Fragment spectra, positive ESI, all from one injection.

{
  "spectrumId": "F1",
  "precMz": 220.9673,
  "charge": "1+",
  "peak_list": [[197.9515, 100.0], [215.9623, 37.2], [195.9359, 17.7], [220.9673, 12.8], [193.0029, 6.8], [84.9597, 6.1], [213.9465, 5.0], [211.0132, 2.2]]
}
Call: Likely inorganic or metal-containing ion. Estimated probability 0.80. RT = 0.3 min

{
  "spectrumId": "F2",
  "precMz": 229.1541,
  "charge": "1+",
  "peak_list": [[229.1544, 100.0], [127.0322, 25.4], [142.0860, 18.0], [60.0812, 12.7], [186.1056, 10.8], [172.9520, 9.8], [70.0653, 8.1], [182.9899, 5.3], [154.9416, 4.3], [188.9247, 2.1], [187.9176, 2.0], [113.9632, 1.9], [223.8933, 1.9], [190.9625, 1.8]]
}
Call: The ion is C11H21N2O3+. A better scan would help confirm this. RT = 0.3 min

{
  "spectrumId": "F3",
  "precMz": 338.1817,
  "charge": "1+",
  "peak_list": [[338.1807, 100.0, "C15H24N5O4+ (precursor)"], [136.0755, 60.1, "C8H10NO+"], [175.1185, 57.4, "C6H15N4O2+"], [70.0653, 32.5, "C4H8N+"], [158.0924, 16.5, "C6H12N3O2+"], [60.0559, 16.2], [206.0921, 15.4, "C10H12N3O2+"], [321.1546, 7.0, "C15H21N4O4+ (loss of NH3)"], [112.0868, 6.4, "C5H10N3+"], [116.0703, 5.1, "C5H10NO2+"], [212.2184, 4.1], [157.1083, 4.0, "C6H13N4O+"], [228.2688, 3.9], [239.2248, 3.6]]
}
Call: [M+H]+ of C15H23N5O4; probably Kyotorphin, N=C(N)NCCCC(NC(=O)C(N)Cc1ccc(O)cc1)C(=O)O or a near isomer. Estimated probability 0.80. RT = 0.3 min.
Chance of each structure for C15H23N5O4 [M+H]+: Kyotorphin, N=C(N)NCCCC(NC(=O)C(N)Cc1ccc(O)cc1)C(=O)O: 0.80; not listed: 0.20

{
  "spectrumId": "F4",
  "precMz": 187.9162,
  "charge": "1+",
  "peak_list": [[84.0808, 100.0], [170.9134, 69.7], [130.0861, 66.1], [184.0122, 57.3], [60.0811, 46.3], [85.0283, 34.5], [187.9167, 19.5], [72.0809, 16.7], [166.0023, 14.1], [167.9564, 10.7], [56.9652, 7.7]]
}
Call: No annotation. RT = 0.3 min

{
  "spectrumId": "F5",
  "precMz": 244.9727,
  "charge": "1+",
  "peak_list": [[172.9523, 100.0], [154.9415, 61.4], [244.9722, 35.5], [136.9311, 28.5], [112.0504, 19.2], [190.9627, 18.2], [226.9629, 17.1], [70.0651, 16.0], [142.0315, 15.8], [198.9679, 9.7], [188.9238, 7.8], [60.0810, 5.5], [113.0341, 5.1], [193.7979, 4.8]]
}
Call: Likely inorganic or metal-containing ion. Estimated probability 0.80. RT = 0.3 min

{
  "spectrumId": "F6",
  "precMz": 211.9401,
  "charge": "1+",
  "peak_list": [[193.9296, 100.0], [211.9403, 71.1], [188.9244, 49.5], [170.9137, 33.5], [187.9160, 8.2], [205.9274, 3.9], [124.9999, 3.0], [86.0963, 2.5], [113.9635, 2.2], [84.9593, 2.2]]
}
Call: Likely inorganic or metal-containing ion. Estimated probability 0.80. RT = 0.4 min

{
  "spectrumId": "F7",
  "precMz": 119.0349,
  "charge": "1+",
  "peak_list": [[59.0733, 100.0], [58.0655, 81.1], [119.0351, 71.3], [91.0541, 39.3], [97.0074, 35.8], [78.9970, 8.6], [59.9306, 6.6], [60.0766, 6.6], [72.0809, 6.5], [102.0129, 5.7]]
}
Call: Ion formula probably C5H3N4+. Another ion of the same compound would help confirm this. RT = 0.4 min

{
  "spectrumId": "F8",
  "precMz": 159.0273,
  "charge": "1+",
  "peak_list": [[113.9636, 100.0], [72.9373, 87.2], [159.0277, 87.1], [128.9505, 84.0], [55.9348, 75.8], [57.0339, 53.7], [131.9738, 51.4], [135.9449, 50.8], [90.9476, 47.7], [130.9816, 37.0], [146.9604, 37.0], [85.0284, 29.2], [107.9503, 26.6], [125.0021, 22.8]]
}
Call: Likely inorganic or metal-containing ion. Estimated probability 0.80. RT = 0.4 min

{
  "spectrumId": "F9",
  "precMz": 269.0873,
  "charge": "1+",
  "peak_list": [[136.0616, 100.0], [137.0456, 88.0, "C5H5N4O+ (piece *n1cnc2c(=O)nc[nH]c21)"], [110.0711, 42.8, "C5H8N3+"], [250.8798, 6.9], [182.0814, 5.4, "C9H12NO3+ (loss of CHN3O2)"], [140.1849, 4.0], [248.9555, 3.7], [153.0773, 3.6], [134.1517, 3.6], [116.8538, 3.3], [123.1017, 3.0]]
}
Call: [M+H]+ of C10H12N4O5, probably Inosine, O=c1nc[nH]c2c1ncn2C1OC(CO)C(O)C1O. Likely class: Purine nucleosides. Estimated probability 0.86. RT = 0.4 min.
Chance of each structure for C10H12N4O5 [M+H]+: Inosine, O=c1nc[nH]c2c1ncn2C1OC(CO)C(O)C1O: 0.86; not listed: 0.14

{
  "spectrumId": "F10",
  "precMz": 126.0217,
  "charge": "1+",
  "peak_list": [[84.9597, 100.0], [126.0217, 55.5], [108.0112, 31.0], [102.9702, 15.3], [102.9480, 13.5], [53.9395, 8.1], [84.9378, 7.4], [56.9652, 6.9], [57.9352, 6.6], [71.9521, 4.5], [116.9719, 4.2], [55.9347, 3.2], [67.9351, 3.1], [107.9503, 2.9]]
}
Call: [M+H]+ of C2H7NO3S: Taurine, NCCS(=O)(=O)O. Some main peaks are unassigned, so the spectrum may be mixed. RT = 0.4 min

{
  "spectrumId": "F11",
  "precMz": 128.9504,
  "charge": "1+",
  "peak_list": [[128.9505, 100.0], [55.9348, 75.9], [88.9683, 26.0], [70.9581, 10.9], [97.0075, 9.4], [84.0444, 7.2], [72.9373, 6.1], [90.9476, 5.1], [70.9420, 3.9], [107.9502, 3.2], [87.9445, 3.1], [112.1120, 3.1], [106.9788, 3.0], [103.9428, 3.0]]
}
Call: Likely inorganic or metal-containing ion. Estimated probability 0.80. RT = 0.4 min

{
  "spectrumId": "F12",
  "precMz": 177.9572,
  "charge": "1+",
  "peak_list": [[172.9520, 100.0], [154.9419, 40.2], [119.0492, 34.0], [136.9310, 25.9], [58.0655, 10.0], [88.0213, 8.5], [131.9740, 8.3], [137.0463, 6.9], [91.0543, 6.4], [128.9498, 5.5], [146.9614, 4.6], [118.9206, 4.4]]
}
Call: Likely inorganic or metal-containing ion. Estimated probability 0.80. RT = 0.4 min

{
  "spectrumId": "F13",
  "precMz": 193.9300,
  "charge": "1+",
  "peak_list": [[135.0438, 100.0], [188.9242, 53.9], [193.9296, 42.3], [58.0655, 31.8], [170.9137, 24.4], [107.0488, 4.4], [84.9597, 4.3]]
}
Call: Likely inorganic or metal-containing ion. A better scan would help confirm this. Estimated probability 0.74. RT = 0.5 min

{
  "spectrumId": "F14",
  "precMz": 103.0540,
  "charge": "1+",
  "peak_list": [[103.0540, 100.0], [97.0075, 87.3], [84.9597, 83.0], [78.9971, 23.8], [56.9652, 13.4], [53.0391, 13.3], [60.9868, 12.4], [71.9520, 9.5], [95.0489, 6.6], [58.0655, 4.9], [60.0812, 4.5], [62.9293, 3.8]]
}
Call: The ion is C8H7+. A better scan would help confirm this. Some main peaks are unassigned, so the spectrum may be mixed. RT = 0.5 min

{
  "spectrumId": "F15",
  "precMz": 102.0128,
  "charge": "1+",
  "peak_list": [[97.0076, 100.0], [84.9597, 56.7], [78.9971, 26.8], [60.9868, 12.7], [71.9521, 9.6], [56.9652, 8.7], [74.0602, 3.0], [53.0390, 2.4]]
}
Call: Likely inorganic or metal-containing ion. Estimated probability 0.80. RT = 0.5 min

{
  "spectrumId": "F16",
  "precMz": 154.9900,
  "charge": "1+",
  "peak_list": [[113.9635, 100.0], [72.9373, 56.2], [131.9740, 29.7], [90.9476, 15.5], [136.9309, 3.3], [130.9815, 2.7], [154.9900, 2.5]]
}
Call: Likely inorganic or metal-containing ion. Estimated probability 0.80. RT = 0.6 min

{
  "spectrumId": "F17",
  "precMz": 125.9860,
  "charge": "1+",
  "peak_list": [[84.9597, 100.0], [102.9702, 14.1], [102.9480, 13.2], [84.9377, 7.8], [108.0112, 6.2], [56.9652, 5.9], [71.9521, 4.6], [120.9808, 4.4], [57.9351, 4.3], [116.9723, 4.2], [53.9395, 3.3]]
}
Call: Likely inorganic or metal-containing ion. Estimated probability 0.80. RT = 0.6 min

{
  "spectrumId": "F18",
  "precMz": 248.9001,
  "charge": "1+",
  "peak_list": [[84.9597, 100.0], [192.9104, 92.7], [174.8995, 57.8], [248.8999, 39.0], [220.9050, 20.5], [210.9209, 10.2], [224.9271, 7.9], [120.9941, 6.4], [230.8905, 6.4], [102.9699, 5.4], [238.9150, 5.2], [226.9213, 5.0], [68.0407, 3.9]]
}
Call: Likely inorganic or metal-containing ion. Estimated probability 0.80. RT = 0.6 min

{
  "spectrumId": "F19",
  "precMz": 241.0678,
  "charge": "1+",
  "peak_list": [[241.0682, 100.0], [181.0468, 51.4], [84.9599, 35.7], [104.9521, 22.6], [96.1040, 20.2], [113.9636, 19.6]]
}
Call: C9H14NaO6+; most likely C9H14O6 as [M+Na]+. No structure assigned. RT = 0.6 min

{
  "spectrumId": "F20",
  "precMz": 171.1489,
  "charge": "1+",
  "peak_list": [[171.1489, 100.0, "C9H19N2O+ (precursor)"], [89.0709, 85.4, "C3H9N2O+ (loss of C6H10)"], [148.9767, 74.7], [72.0445, 60.5, "C3H6NO+ (loss of C6H13N)"], [130.9662, 43.4], [89.9397, 18.6], [83.0854, 15.6, "C6H11+ (loss of C3H8N2O)"], [147.9686, 12.5], [107.9502, 11.3], [125.9608, 6.8], [72.9374, 4.6], [55.0546, 4.1, "C4H7+"], [141.9703, 3.1]]
}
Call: Tentatively 3-Cyclohexyl-1,1-dimethylurea, CN(C)C(=O)NC1CCCCC1 (C9H18N2O, [M+H]+). Estimated probability 0.60. RT = 0.7 min.
Chance of each structure for C9H18N2O [M+H]+: 3-Cyclohexyl-1,1-dimethylurea, CN(C)C(=O)NC1CCCCC1: 0.60; not listed: 0.40

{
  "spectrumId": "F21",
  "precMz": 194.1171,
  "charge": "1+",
  "peak_list": [[194.1172, 100.0, "C11H16NO2+ (precursor)"], [135.0437, 60.4, "C8H7O2+ (loss of C3H9N)"], [58.0655, 17.8, "C3H8N+"], [188.9241, 15.3], [170.9138, 9.7], [107.0489, 3.8, "C7H7O+ (loss of C4H9NO)"], [136.0470, 1.7]]
}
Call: [M]+ of C11H16NO2; a weak lead is (4-carboxyphenyl)methyl-trimethylazanium, C[N+](C)(C)Cc1ccc(C(=O)O)cc1 or something close to it. Likely class: Benzene and substituted derivatives. Estimated probability 0.52. RT = 0.7 min.
Chance of each structure for C11H16NO2 [M]+: (4-carboxyphenyl)methyl-trimethylazanium, C[N+](C)(C)Cc1ccc(C(=O)O)cc1: 0.39; (3-carboxyphenyl)methyl-trimethylazanium, C[N+](C)(C)Cc1cccc(C(=O)O)c1: 0.03; not listed: 0.58

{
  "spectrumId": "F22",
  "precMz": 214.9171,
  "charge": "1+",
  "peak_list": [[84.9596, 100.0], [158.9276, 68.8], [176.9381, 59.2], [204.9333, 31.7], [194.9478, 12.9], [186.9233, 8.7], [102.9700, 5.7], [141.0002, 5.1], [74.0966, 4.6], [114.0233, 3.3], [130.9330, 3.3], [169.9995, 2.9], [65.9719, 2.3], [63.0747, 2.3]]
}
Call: Likely inorganic or metal-containing ion. Estimated probability 0.80. RT = 0.7 min

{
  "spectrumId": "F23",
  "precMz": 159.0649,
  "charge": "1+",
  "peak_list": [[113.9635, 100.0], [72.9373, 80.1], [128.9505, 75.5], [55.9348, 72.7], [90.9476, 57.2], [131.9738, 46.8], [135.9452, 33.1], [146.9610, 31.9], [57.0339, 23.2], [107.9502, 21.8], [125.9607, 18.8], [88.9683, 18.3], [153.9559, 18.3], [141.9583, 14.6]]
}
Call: Ion formula probably C7H11O4+. A better scan would help confirm this. Some main peaks are unassigned, so the spectrum may be mixed. RT = 0.7 min

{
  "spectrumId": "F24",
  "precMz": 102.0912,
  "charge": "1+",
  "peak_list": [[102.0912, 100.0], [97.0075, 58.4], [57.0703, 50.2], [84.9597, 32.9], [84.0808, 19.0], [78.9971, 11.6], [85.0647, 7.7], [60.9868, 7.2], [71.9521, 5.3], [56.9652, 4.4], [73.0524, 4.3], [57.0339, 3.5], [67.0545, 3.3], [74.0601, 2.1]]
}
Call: The ion is C5H12NO+. RT = 0.7 min

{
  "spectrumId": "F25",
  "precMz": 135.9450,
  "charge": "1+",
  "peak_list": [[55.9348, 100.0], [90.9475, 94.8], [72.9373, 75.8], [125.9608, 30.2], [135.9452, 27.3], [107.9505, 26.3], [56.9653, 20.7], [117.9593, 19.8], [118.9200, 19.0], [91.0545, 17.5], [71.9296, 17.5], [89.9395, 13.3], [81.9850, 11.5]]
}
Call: Likely inorganic or metal-containing ion. Estimated probability 0.80. RT = 0.9 min

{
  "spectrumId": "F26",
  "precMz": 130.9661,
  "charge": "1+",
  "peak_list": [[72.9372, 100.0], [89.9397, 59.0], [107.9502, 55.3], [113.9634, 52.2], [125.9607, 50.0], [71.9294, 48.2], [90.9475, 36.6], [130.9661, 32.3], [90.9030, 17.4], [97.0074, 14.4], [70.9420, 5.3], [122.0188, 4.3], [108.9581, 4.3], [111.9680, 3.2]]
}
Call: Likely inorganic or metal-containing ion. Estimated probability 0.80. RT = 0.9 min

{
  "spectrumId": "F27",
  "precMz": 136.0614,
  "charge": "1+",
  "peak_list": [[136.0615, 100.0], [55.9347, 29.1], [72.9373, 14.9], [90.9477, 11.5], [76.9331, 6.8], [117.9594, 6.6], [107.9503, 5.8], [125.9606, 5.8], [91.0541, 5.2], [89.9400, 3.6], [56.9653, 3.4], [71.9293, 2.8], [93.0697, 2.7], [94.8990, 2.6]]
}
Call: Likely inorganic or metal-containing ion. Estimated probability 0.80. RT = 0.9 min

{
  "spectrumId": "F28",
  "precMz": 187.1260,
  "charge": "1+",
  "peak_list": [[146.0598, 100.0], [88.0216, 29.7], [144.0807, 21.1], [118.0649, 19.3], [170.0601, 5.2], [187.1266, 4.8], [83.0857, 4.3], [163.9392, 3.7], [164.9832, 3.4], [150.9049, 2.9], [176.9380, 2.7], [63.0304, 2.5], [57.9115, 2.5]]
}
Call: Ion formula probably C9H19N2S+. A better scan would help confirm this. Some main peaks are unassigned, so the spectrum may be mixed. RT = 1.0 min

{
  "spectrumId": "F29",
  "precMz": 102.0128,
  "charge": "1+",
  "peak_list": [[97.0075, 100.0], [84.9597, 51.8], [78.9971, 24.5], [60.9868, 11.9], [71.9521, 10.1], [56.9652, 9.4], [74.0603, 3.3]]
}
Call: Likely inorganic or metal-containing ion. Estimated probability 0.80. RT = 1.0 min

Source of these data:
Source: Mus musculus
Mass spectrometer: Q Exactive
Study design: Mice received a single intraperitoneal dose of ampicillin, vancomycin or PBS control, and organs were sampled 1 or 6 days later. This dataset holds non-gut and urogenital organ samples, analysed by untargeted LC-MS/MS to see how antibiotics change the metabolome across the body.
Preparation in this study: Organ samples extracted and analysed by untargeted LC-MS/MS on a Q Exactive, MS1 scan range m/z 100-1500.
Run details: sex: female
Project: ABX 3D Mouse Plates 22-28
MassIVE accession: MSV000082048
